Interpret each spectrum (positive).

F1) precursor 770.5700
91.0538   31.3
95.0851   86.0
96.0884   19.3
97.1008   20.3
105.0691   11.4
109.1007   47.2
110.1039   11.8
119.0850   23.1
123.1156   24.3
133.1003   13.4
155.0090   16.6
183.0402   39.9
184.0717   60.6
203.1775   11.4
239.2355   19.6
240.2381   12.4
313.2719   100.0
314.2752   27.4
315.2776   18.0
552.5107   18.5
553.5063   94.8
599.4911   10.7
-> Fragments with one fitting formula: 133.1003 C10H13+, 123.1156 C9H15+, 119.0850 C9H11+, 109.1007 C8H13+, 105.0691 C8H9+, 97.1008 C7H13+, 95.0851 C7H11+, 91.0538 C7H7+. RT = 2573 s

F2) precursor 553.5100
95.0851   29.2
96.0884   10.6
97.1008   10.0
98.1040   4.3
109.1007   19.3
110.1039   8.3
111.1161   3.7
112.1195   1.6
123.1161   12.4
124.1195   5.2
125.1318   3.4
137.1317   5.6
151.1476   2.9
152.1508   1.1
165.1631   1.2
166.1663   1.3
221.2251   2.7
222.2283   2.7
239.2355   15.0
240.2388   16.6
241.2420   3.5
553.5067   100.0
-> Fragments with one fitting formula: 151.1476 C11H19+, 137.1317 C10H17+, 125.1318 C9H17+, 123.1161 C9H15+, 111.1161 C8H15+, 109.1007 C8H13+, 97.1008 C7H13+, 95.0851 C7H11+. RT = 2584 s

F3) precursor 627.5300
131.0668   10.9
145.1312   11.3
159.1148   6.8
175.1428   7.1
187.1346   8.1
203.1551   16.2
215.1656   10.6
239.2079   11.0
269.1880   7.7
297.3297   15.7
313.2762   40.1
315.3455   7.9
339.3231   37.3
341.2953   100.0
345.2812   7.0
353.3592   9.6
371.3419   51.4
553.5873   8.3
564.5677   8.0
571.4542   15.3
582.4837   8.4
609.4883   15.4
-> Ion formula C41H71O4+; adduct and structure open. This scan alone may not settle the call. Much of the strong signal is not assigned to this ion. RT = 2596 s

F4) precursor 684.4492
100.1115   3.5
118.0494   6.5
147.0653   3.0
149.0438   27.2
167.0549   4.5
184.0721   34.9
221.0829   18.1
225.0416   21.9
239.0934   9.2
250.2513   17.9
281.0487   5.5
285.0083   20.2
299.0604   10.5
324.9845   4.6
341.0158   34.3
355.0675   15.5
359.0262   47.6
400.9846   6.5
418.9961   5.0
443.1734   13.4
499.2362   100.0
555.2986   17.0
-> Likely siloxane background ion. RT = 2596 s

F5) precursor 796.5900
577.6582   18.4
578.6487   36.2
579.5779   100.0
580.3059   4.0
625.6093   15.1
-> Tentative composition C42H85NO10P+. What was isolated is the M+2 isotope of that ion. RT = 2635 s

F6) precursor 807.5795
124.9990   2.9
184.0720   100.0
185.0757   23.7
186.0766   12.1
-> Likely the lipid PC 34:2;O2 (C42H80NO10P, [M+NH4]+). RT = 2637 s.
Peak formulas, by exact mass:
  184.0720 = C5H15NO4P+

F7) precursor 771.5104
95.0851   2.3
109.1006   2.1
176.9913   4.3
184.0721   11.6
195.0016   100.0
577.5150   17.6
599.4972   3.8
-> Tentative composition C40H77NaO10P+. RT = 2645 s.
Peak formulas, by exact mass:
  176.9913 = C3H7NaO5P+
  184.0721 = C9H12O4+•
  195.0016 = C3H9NaO6P+

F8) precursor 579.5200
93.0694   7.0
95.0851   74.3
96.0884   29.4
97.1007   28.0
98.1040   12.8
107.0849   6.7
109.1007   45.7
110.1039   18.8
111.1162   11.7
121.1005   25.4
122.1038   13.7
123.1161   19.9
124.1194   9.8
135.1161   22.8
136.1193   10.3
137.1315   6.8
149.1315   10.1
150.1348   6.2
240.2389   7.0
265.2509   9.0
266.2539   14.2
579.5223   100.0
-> Fragments with one fitting formula: 149.1315 C11H17+, 137.1315 C10H17+, 135.1161 C10H15+, 123.1161 C9H15+, 121.1005 C9H13+, 111.1162 C8H15+, 109.1007 C8H13+, 107.0849 C8H11+, 97.1007 C7H13+, 95.0851 C7H11+, 93.0694 C7H9+. RT = 2677 s

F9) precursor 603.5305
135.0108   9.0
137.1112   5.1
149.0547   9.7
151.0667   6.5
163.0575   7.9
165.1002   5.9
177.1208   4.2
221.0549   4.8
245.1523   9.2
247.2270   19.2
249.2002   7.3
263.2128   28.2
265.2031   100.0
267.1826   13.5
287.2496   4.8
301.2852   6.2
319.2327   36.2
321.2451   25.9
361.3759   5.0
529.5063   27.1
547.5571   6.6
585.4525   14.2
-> Ion formula C39H71O4+; adduct and structure open. This scan alone may not settle the call. RT = 2682 s

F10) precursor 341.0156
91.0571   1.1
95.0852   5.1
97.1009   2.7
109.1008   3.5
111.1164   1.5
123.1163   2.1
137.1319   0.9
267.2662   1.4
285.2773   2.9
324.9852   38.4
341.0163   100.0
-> Fragments with one fitting formula: 123.1163 C9H15+, 109.1008 C8H13+, 97.1009 C7H13+, 95.0852 C7H11+. Formula candidates: C10H15O9P2+ (score 0.36, explains 72%). RT = 2684 s

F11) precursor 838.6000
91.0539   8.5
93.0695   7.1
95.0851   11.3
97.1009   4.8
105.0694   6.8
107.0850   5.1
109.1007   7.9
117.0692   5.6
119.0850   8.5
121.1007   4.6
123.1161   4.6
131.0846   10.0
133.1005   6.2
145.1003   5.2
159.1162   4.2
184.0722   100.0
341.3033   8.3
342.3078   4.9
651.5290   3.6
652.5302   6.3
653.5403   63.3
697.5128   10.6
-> Fragments with one fitting formula: 145.1003 C11H13+, 133.1005 C10H13+, 131.0846 C10H11+, 119.0850 C9H11+, 117.0692 C9H9+, 109.1007 C8H13+, 107.0850 C8H11+, 105.0694 C8H9+, 95.0851 C7H11+, 93.0695 C7H9+, 91.0539 C7H7+. RT = 2699 s

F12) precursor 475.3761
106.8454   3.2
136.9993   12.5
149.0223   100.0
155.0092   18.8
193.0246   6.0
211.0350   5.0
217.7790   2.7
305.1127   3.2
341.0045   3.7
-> Tentative composition C30H51O4+. Class: Benzene and substituted derivatives. RT = 2709 s.
Ranked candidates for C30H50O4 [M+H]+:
  2-docosoxycarbonylbenzoic acid, CCCCCCCCCCCCCCCCCCCCCCOC(=O)c1ccccc1C(=O)O: 14%
  Diundecyl phthalate, CCCCCCCCCCCOC(=O)c1ccccc1C(=O)OCCCCCCCCCCC: 12%
  bis(9-methyldecyl) benzene-1,2-dicarboxylate, CC(C)CCCCCCCCOC(=O)c1ccccc1C(=O)OCCCCCCCCC(C)C: 5%
  bis(2-ethylnonyl) benzene-1,2-dicarboxylate, CCCCCCCC(CC)COC(=O)c1ccccc1C(=O)OCC(CC)CCCCCCC: 3%
  2-(20-methylhenicosoxycarbonyl)benzoic acid, CC(C)CCCCCCCCCCCCCCCCCCCOC(=O)c1ccccc1C(=O)O: 3%
  none of these: 63%
Peak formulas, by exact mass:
  149.0223 = C8H5O3+

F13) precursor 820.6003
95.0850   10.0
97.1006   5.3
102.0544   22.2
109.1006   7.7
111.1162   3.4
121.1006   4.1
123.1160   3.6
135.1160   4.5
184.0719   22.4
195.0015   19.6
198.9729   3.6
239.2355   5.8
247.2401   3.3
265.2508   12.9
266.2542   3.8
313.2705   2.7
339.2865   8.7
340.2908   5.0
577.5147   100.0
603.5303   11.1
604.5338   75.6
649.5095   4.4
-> Tentative composition C44H87NO10P+. RT = 2720 s.
Peak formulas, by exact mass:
  95.0850 = C7H11+
  97.1006 = C7H13+
  109.1006 = C8H13+
  121.1006 = C9H13+
  135.1160 = C10H15+
  184.0719 = C5H15NO4P+
  239.2355 = C16H31O+
  265.2508 = C18H33O+
  339.2865 = C21H39O3+
  577.5147 = C37H69O4+
  603.5303 = C39H71O4+

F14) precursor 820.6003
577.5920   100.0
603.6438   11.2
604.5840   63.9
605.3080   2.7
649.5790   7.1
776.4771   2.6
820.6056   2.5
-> Tentative composition C44H87NO10P+. This scan alone may not settle the call. RT = 2721 s

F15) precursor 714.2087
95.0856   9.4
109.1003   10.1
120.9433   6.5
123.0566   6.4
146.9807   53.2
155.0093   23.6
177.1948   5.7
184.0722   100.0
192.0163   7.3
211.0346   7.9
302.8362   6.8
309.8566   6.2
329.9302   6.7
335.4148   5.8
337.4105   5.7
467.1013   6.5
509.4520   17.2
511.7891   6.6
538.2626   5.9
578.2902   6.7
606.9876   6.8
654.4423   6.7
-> Fragments with one fitting formula: 109.1003 C8H13+, 95.0856 C7H11+. RT = 2725 s

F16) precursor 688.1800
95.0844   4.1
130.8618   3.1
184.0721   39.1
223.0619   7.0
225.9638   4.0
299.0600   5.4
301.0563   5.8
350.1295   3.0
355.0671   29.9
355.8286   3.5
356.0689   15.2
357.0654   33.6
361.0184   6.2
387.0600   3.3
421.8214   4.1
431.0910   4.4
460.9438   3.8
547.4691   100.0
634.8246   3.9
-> Likely siloxane background ion. This scan alone may not settle the call. RT = 2739 s

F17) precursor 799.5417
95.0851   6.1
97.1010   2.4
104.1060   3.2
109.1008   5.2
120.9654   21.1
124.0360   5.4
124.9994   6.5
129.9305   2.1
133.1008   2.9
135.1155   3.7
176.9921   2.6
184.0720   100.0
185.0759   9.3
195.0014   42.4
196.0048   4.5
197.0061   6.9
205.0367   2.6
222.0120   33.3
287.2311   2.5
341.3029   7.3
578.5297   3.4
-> Fragments with one fitting formula: 109.1008 C8H13+, 95.0851 C7H11+. RT = 2744 s

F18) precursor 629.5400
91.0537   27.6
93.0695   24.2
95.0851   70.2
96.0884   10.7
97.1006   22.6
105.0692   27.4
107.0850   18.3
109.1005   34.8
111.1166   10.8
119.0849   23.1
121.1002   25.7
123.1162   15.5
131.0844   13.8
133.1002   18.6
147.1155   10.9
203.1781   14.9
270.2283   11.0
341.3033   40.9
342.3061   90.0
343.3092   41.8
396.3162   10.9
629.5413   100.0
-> Fragments with one fitting formula: 147.1155 C11H15+, 133.1002 C10H13+, 131.0844 C10H11+, 123.1162 C9H15+, 121.1002 C9H13+, 119.0849 C9H11+, 111.1166 C8H15+, 109.1005 C8H13+, 107.0850 C8H11+, 105.0692 C8H9+, 97.1006 C7H13+, 95.0851 C7H11+, 93.0695 C7H9+, 91.0537 C7H7+. RT = 2753 s

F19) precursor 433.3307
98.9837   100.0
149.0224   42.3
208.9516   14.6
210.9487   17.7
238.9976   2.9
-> Tentative composition C27H45O4+. Much of the strong signal is not assigned to this ion. RT = 2807 s

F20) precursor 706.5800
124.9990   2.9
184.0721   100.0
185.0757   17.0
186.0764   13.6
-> Formula candidates: C38H81N3O6P+ (score 0.31, explains 94%). RT = 2820 s

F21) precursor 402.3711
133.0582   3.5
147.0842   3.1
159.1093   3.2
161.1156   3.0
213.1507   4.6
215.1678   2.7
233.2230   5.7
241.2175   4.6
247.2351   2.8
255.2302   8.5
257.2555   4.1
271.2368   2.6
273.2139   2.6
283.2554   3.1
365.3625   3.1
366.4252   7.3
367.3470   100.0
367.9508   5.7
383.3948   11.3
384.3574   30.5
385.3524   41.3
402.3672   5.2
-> Ion formula C27H48NO+; adduct and structure open. This scan alone may not settle the call. Much of the strong signal is not assigned to this ion. RT = 2836 s

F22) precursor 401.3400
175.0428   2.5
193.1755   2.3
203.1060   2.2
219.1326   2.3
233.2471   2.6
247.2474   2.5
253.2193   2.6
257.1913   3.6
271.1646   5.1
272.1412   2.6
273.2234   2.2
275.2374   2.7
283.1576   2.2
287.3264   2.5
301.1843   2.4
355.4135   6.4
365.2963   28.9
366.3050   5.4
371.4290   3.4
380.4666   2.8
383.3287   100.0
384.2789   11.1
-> Likely formula C27H44O2 ([M+H]+, ion C27H45O2+). This scan alone may not settle the call. RT = 2840 s.
Ranked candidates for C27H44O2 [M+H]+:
  CC(C)CCCC(C)C1CCC2C3CC(O)C4=CC(=O)CCC4(C)C3CCC12C: 13%
  CC(C)CCCC(C)C1CCC2C3CCC45OC4C(=O)CCC5(C)C3CCC12C: 7%
  CC(C)CCCC(C)C1CCC2C3C(O)CC4=CCC(=O)CC4(C)C3CCC12C: 6%
  none of these: 74%
Peak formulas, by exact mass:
  383.3287 = C27H43O+ (H2O lost)

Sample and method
Organism or sample type: Mus musculus
Acquired on: LTQ Orbitrap Velos
Sample: material: lung; time: 7 days; method: lipidomics LC-MS/MS positive mode, LTQ Orbitrap Velos
Data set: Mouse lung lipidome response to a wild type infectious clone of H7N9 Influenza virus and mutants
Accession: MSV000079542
